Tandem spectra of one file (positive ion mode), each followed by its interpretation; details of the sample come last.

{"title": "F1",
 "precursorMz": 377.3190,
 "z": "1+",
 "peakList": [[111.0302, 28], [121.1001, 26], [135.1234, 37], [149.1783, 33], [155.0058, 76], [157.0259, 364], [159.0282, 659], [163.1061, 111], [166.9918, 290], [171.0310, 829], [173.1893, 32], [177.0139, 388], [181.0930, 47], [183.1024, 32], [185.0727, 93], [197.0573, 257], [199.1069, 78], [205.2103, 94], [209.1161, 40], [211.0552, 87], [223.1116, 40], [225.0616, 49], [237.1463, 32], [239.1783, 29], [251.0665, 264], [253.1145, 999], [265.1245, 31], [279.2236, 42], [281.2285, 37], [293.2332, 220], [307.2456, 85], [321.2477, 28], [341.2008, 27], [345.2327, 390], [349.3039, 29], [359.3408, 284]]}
Ion formula C28H41+; adduct and structure open. This scan alone may not settle the call. Much of the strong signal is not assigned to this ion. Elutes at 835 s.

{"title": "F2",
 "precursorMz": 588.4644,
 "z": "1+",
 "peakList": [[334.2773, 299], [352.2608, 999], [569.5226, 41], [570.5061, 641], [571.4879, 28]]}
Ion formula C33H66NO5S+; adduct and structure open. This scan alone may not settle the call. Elutes at 832 s.

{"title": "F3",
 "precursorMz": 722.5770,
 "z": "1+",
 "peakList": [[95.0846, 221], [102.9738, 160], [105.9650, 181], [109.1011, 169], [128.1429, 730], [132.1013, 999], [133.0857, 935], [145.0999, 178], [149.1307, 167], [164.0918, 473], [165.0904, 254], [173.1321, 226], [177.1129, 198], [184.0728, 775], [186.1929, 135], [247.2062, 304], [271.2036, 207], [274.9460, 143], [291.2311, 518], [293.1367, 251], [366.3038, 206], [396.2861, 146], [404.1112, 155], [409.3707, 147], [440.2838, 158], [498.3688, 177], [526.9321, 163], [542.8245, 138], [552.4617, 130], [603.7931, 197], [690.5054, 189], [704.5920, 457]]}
By mass alone: 173.1321 C13H17+, 133.0857 C6H13O3+, 132.1013 C6H14NO2+, 128.1429 C8H18N+, 109.1011 C8H13+, 95.0846 C7H11+. Commonly read as 133.0857 (polyethylene glycol unit), though other structures fit. No confident formula. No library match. Elutes at 829 s.

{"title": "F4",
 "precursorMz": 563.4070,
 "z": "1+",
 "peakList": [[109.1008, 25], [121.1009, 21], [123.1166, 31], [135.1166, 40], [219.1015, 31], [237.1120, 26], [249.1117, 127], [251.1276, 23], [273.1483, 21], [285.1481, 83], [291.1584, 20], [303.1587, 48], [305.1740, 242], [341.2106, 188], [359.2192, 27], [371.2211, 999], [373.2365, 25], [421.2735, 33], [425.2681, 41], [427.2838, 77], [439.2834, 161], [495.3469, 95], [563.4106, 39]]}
Candidate ion formulas, none certain: C37H55O4+ (score 0.78, explains 100%). If C37H55O4+: fragments: 495.3469 C32H47O4+, 439.2834 C28H39O4+, 427.2838 C27H39O4+, 425.2681 C27H37O4+, 371.2211 C23H31O4+, 341.2106 C22H29O3+, 305.1740 C18H25O4+, 303.1587 C18H23O4+, 285.1481 C18H21O3+, 249.1117 C14H17O4+. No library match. Elutes at 827 s.

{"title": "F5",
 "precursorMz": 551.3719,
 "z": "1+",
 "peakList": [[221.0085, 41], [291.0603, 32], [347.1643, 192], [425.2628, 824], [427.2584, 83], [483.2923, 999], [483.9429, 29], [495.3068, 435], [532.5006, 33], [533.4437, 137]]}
Ion formula probably C35H51O5+. This scan alone may not settle the call. Much of the strong signal is not assigned to this ion. Elutes at 836 s.

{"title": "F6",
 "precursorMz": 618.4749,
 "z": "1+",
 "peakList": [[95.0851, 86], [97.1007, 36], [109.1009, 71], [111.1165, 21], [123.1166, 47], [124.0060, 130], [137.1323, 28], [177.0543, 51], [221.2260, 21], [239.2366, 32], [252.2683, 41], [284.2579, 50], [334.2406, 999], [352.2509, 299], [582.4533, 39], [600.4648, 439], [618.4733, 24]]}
Tentatively CCCCCCCCCCCC=CCCCCCCC(O)C(=O)NC(CS(=O)(=O)O)C(O)CCCCCCCCCC or a related isomer (C34H67NO6S, [M+H]+). Likely class: Fatty Acyls. Elutes at 833 s.
Assigned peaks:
  m/z 618.4733 C34H68NO6S+ precursor
  m/z 600.4648 C34H66NO5S+
  m/z 352.2509 C17H38NO4S+
  m/z 334.2406 C17H36NO3S+
  m/z 284.2579 C17H34NO2+
  m/z 252.2683 C17H34N+
  m/z 177.0543 C10H9O3+
  m/z 124.0060 C2H6NO3S+
  m/z 123.1166 C9H15+
  m/z 109.1009 C8H13+
  m/z 95.0851 C7H11+

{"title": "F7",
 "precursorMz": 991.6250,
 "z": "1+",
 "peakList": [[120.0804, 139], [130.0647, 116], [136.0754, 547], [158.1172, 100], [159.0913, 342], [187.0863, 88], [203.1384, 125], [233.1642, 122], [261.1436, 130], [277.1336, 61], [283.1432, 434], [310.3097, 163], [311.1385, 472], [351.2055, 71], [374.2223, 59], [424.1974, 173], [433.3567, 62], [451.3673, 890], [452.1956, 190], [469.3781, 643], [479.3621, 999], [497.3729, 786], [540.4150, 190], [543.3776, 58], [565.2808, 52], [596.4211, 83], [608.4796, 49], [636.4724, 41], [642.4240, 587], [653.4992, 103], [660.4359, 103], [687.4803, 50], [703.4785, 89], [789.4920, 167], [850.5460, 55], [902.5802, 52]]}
By mass alone: 159.0913 C10H11N2+, 158.1172 C8H16NO2+, 136.0754 C8H10NO+, 130.0647 C9H8N+, 120.0804 C8H10N+. Commonly read as 159.0913 (tryptophan immonium), 136.0754 (tyrosine immonium), though other structures fit. No confident formula. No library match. Elutes at 832 s.

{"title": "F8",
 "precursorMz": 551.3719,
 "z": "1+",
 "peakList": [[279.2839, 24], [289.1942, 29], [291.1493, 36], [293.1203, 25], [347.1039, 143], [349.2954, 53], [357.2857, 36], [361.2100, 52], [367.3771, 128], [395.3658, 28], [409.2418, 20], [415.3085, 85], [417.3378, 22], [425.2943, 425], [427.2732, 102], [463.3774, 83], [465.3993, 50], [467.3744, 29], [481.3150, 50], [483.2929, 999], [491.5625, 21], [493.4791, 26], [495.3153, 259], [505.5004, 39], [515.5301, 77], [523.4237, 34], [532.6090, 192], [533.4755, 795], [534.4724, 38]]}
Ion formula probably C35H51O5+. This scan alone may not settle the call. Much of the strong signal is not assigned to this ion. Elutes at 827 s.

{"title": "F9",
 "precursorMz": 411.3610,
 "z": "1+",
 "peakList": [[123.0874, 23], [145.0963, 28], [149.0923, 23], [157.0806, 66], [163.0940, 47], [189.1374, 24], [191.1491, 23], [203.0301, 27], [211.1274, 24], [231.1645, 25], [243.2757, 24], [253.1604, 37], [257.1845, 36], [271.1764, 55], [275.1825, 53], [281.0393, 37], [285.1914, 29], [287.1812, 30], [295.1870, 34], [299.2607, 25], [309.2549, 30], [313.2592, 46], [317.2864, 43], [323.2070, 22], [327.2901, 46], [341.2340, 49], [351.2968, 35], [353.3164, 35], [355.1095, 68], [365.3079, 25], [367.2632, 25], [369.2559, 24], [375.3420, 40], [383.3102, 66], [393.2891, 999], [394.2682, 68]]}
Ion formula probably C29H47O+. This scan alone may not settle the call. Much of the strong signal is not assigned to this ion. Elutes at 829 s.

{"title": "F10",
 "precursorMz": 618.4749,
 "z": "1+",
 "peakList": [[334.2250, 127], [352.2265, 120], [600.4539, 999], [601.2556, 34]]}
Ion formula probably C34H68NO6S+. This scan alone may not settle the call. Much of the strong signal is not assigned to this ion. Elutes at 833 s.

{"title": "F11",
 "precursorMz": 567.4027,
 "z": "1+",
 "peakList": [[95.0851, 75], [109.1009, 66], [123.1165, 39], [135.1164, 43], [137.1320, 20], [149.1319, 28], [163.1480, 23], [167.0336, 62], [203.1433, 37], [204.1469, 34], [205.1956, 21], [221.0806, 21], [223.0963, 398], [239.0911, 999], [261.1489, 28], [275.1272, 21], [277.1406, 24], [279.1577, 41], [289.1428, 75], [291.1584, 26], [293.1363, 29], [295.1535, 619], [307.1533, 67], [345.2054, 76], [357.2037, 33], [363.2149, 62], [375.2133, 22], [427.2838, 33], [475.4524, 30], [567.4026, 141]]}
Tentatively Furoadhyperforin B, CCC(C)C(=O)C12C(=O)C3=C(OC(C(C)(C)O)C3)C(CC=C(C)C)(CC(CC=C(C)C)C1(C)CCC=C(C)C)C2=O or a related isomer (C36H54O5, [M+H]+). Elutes at 831 s.
Assigned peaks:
  m/z 567.4026 C36H55O5+ precursor
  m/z 363.2149 C21H31O5+
  m/z 345.2054 C21H29O4+
  m/z 307.1533 C17H23O5+
  m/z 295.1535 C16H23O5+
  m/z 289.1428 C17H21O4+
  m/z 279.1577 C16H23O4+
  m/z 239.0911 C12H15O5+
  m/z 223.0963 C12H15O4+
  m/z 167.0336 C8H7O4+
  m/z 135.1164 C10H15+
  m/z 109.1009 C8H13+
  m/z 95.0851 C7H11+

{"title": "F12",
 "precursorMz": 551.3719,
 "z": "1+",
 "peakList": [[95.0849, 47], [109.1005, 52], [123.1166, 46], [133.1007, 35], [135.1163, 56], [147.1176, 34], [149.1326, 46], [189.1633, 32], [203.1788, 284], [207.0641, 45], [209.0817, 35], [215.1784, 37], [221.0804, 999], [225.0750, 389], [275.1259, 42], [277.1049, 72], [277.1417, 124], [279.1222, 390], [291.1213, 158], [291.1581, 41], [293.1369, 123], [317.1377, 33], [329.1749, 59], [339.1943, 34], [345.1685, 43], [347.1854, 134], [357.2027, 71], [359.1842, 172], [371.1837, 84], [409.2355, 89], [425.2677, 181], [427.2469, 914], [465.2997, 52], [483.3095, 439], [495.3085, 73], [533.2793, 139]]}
Ion formula probably C35H51O5+. Elutes at 836 s.
Structure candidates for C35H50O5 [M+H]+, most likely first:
  CC(C)=CCCC1(C)C(CC=C(C)C)CC2(CC=C(C)C)C(=O)C1(C(=O)C(C)C)C(=O)C1=C2OC(C)(C)C2OC12 (in silico), p=0.06
  CC(C)=CCCC(C)=CCC12CC3C(C4OC4(C)C)C(CC=C(C)C)(C1=O)C(=O)C(C(=O)C(C)C)(C2=O)C3(C)C, p=0.04
  other, p=0.90
Assigned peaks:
  m/z 495.3085 C31H43O5+
  m/z 483.3095 C30H43O5+
  m/z 465.2997 C30H41O4+
  m/z 427.2469 C26H35O5+
  m/z 425.2677 C27H37O4+
  m/z 409.2355 C26H33O4+
  m/z 371.1837 C22H27O5+
  m/z 359.1842 C21H27O5+
  m/z 347.1854 C20H27O5+
  m/z 345.1685 C20H25O5+
  m/z 329.1749 C20H25O4+
  m/z 293.1369 C16H21O5+
  m/z 291.1581 C17H23O4+
  m/z 291.1213 C16H19O5+
  m/z 279.1222 C15H19O5+
  m/z 277.1417 C16H21O4+
  m/z 275.1259 C16H19O4+
  m/z 225.0750 C11H13O5+
  m/z 221.0804 C12H13O4+
  m/z 207.0641 C11H11O4+
  m/z 203.1788 C15H23+
  m/z 149.1326 C11H17+
  m/z 135.1163 C10H15+
  m/z 123.1166 C9H15+
  m/z 109.1005 C8H13+
  m/z 95.0849 C7H11+

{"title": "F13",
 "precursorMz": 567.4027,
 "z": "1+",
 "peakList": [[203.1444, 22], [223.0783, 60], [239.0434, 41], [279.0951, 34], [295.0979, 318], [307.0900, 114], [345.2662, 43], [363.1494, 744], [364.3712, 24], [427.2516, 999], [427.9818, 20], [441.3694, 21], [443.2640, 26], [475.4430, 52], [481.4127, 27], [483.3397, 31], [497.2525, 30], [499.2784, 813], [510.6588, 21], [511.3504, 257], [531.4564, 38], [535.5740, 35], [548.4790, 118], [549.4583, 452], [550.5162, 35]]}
Ion formula C36H55O5+; adduct and structure open. This scan alone may not settle the call. Much of the strong signal is not assigned to this ion. Elutes at 831 s.

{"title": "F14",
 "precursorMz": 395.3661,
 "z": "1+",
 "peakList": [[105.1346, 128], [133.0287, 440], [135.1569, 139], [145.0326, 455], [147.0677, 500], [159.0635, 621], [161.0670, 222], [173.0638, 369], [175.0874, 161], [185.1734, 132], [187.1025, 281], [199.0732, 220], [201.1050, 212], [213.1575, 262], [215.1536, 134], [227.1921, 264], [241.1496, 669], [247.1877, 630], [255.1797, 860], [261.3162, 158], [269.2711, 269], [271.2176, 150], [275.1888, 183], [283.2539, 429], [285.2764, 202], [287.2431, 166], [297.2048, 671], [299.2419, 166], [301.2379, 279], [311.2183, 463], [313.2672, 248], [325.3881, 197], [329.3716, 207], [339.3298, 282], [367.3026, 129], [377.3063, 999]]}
Ion formula probably C29H47+. This scan alone may not settle the call. Much of the strong signal is not assigned to this ion. Elutes at 831 s.

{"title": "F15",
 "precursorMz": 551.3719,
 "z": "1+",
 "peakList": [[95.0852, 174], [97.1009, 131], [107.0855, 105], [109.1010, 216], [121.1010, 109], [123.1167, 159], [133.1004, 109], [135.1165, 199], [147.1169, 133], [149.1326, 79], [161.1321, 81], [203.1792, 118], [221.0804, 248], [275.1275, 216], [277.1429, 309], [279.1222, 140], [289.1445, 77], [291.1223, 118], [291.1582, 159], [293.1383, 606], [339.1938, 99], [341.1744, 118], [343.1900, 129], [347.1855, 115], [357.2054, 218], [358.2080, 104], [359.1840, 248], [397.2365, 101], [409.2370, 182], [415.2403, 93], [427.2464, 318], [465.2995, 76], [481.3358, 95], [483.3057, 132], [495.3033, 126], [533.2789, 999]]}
Ion formula probably C35H51O5+. Elutes at 827 s.
Structure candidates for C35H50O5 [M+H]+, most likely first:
  CC(C)=CCCC1(C)C(CC=C(C)C)CC2(CC=C(C)C)C(=O)C1(C(=O)C(C)C)C(=O)C1=C2OC(C)(C)C2OC12 (in silico), p=0.06
  CC(C)=CCCC(C)=CCC12CC3C(C4OC4(C)C)C(CC=C(C)C)(C1=O)C(=O)C(C(=O)C(C)C)(C2=O)C3(C)C, p=0.04
  other, p=0.90
Assigned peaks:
  m/z 465.2995 C30H41O4+
  m/z 427.2464 C26H35O5+
  m/z 409.2370 C26H33O4+
  m/z 397.2365 C25H33O4+
  m/z 359.1840 C21H27O5+
  m/z 357.2054 C22H29O4+
  m/z 347.1855 C20H27O5+
  m/z 343.1900 C21H27O4+
  m/z 341.1744 C21H25O4+
  m/z 339.1938 C22H27O3+
  m/z 293.1383 C16H21O5+
  m/z 291.1582 C17H23O4+
  m/z 291.1223 C16H19O5+
  m/z 279.1222 C15H19O5+
  m/z 277.1429 C16H21O4+
  m/z 275.1275 C16H19O4+
  m/z 221.0804 C12H13O4+
  m/z 203.1792 C15H23+
  m/z 161.1321 C12H17+
  m/z 149.1326 C11H17+
  m/z 147.1169 C11H15+
  m/z 135.1165 C10H15+
  m/z 133.1004 C10H13+
  m/z 123.1167 C9H15+
  m/z 121.1010 C9H13+
  m/z 109.1010 C8H13+
  m/z 107.0855 C8H11+
  m/z 97.1009 C7H13+
  m/z 95.0852 C7H11+

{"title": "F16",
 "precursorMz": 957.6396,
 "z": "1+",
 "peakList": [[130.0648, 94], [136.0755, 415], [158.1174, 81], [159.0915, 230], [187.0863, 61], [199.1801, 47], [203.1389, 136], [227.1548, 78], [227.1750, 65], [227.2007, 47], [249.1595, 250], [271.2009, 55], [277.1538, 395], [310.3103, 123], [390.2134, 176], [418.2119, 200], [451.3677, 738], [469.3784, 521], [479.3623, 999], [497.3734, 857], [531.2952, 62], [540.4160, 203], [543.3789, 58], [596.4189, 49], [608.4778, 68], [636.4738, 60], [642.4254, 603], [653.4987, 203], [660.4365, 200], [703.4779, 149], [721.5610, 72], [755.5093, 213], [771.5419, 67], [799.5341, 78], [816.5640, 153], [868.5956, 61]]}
By mass alone: 159.0915 C10H11N2+, 158.1174 C8H16NO2+, 136.0755 C8H10NO+, 130.0648 C9H8N+. Commonly read as 159.0915 (tryptophan immonium), 136.0755 (tyrosine immonium), though other structures fit. No confident formula. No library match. Elutes at 834 s.

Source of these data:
Source given for the study: soil microbial community
MS platform: LTQ Orbitrap Velos Pro
Sample: method: LC-MS/MS positive mode, reversed-phase lipidomics; material: arid grassland soil; time: 90 min after wet-up; treatment: rewetting with water to 19% gravimetric water
Data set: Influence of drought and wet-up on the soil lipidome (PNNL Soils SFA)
Keywords: soil lipidomics, drought, wet-up
Repository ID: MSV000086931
